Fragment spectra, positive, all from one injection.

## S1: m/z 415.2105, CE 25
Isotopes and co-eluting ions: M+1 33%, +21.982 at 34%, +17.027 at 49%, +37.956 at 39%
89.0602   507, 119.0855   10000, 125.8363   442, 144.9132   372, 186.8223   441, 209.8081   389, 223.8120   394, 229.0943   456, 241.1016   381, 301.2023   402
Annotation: Best ion formula, uncertain: C24H31O6+. Retention time: 1403 s.
Annotated peaks: 119.0855 C9H11+
Candidates, with the chance of each: 46% Schizandrin, COc1cc2c(c(OC)c1OC)-c1c(cc(OC)c(OC)c1OC)CC(C)(O)C(C)C2 as [M+H-H2O]+; 8% Dimethyldibenzylidene sorbitol, Cc1ccc(C2OC3COC(c4ccc(C)c(C)c4)OC3C(C(O)CO)O2)cc1C as [M+H]+; 46% something else

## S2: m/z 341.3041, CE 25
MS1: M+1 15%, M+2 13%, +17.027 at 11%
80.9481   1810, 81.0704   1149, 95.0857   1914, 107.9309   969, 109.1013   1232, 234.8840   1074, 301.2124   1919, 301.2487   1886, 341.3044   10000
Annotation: Composition C21H41O3+; not identified further. A better scan would help confirm this. Retention time: 1408 s.

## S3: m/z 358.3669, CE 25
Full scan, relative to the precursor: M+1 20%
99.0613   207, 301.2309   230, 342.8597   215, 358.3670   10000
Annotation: Best ion formula, uncertain: C22H48NO2+. Retention time: 1405 s.

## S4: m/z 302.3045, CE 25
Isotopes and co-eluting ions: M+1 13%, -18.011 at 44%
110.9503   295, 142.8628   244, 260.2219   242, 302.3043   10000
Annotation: Best ion formula, uncertain: C18H40NO2+. Retention time: 1402 s.

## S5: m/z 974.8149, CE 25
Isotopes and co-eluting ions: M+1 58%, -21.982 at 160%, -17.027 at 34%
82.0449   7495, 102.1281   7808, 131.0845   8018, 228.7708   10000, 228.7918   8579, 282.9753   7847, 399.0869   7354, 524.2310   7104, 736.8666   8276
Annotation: Best ion formula, uncertain: C63H108NO6+. Some main peaks are unassigned, so the spectrum may be mixed. Retention time: 1397 s.

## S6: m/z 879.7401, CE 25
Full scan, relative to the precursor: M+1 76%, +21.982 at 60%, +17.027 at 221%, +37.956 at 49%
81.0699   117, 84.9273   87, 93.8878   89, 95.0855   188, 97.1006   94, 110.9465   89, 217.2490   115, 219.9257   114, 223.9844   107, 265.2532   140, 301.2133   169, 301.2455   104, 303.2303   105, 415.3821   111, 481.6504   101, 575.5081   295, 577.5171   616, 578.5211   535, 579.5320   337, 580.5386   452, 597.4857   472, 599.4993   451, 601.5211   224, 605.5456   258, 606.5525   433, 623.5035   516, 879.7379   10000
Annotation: Fragments with one fitting formula: 95.0855 C7H11+, 81.0699 C6H9+. No formula scored well. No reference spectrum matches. Retention time: 1413 s.

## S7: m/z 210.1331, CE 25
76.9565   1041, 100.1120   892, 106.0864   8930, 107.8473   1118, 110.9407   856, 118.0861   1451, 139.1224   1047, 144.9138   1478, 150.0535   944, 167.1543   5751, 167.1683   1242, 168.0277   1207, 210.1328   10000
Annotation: [M+H]+ of C8H19NO5; best candidate, uncertain: bis-tris, OCCN(CCO)C(CO)(CO)CO. The spectrum may be mixed. Retention time: 1403 s.

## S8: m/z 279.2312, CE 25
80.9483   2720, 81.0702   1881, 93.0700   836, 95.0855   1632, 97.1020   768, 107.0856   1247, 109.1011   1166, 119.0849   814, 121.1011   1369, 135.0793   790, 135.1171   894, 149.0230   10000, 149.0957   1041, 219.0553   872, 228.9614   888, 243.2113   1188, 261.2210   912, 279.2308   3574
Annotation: Composition C18H31O2+; not identified further. The spectrum may be mixed. Retention time: 1413 s.

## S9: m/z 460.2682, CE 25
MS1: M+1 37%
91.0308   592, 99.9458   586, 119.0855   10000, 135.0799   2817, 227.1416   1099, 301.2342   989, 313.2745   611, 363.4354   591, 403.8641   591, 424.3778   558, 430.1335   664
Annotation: Best ion formula, uncertain: C26H38NO6+. A better scan would help confirm this. Retention time: 1406 s.
Annotated peaks: 135.0799 C9H11O+; 119.0855 C9H11+

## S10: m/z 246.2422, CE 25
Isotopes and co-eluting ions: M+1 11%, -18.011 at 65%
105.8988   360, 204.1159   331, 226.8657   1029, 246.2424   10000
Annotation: Best ion formula, uncertain: C14H32NO2+. Retention time: 1404 s.

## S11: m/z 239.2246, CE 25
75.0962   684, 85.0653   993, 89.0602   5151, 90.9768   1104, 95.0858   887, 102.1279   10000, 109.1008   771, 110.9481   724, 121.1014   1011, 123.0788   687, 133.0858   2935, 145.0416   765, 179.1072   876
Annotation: Fragments with one fitting formula: 102.1279 C6H16N+. No formula scored well. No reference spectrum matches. The spectrum may be mixed. Retention time: 1404 s.

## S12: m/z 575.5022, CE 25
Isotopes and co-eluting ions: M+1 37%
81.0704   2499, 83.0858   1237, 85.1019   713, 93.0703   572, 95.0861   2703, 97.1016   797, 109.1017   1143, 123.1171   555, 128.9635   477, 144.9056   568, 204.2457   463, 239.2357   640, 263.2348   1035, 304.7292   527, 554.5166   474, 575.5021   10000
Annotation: Best ion formula, uncertain: C37H67O4+. Retention time: 1410 s.
Annotated peaks: 575.5021 C37H67O4+ precursor; 123.1171 C9H15+; 109.1017 C8H13+; 97.1016 C7H13+; 95.0861 C7H11+; 93.0703 C7H9+; 85.1019 C6H13+; 83.0858 C6H11+; 81.0704 C6H9+

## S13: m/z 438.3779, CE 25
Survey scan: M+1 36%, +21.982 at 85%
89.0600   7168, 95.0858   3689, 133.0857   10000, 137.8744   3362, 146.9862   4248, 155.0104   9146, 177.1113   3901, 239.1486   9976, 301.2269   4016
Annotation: C23H52NO6+; most likely C23H48O6 as [M+NH4]+. No structure assigned. Likely class: Organooxygen compounds. A better scan would help confirm this. Retention time: 1401 s.
Annotated peaks: 239.1486 C10H23O6+; 95.0858 C7H11+
Candidates for C23H48O6 [M+NH4]+, with the chance of each: 10% 2-[2-[2-[2-(2-tridecoxyethoxy)ethoxy]ethoxy]ethoxy]ethanol, CCCCCCCCCCCCCOCCOCCOCCOCCOCCO; 5% CCCCCCCCCCCC(C)OCCOCCOCCOCCOCCO (in silico); 85% something else

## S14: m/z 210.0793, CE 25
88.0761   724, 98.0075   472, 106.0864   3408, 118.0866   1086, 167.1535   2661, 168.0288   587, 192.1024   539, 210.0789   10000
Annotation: Best ion formula, uncertain: C7H16NO4S+. This spectrum alone may not be enough to confirm it. The spectrum may be mixed. Retention time: 1410 s.
Annotated peaks: 210.0789 C7H16NO4S+ precursor; 118.0866 C5H12NO2+; 106.0864 C4H12NO2+; 88.0761 C4H10NO+
Candidates, with the chance of each: 14% 3-[bis(2-hydroxyethyl)amino]propane-1-sulfonic acid, O=S(=O)(O)CCCN(CCO)CCO as [M+H-H2O]+; 3% 3[N-Morpholino]propane sulfonic acid, O=S(=O)(O)CCCN1CCOCC1 as [M+H]+; 83% something else

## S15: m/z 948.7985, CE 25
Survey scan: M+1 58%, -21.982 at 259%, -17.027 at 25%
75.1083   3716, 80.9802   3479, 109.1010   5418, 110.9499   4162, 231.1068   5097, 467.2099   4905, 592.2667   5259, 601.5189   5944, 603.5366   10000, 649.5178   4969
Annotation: C61H106NO6+; most likely C61H102O6 as [M+NH4]+. No structure assigned. Retention time: 1395 s.

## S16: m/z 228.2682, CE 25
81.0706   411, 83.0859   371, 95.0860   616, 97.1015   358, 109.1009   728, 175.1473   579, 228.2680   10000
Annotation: Best ion formula, uncertain: C15H34N+. The spectrum may be mixed. Retention time: 1411 s.

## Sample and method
Sample origin: Mus musculus
Instrument: Thermo Q Exactive Plus Orbitrap
Sample metadata: genotype: wild type; material: liver; time: 3 h NAC; method: positive mode, reversed phase C18; treatment: 24 h fasting then N-acetylcysteine; chromatography: Reversed phase; ACQUITY UPLC CSH C18 (100 x 2.1mm,1.7um)
Study: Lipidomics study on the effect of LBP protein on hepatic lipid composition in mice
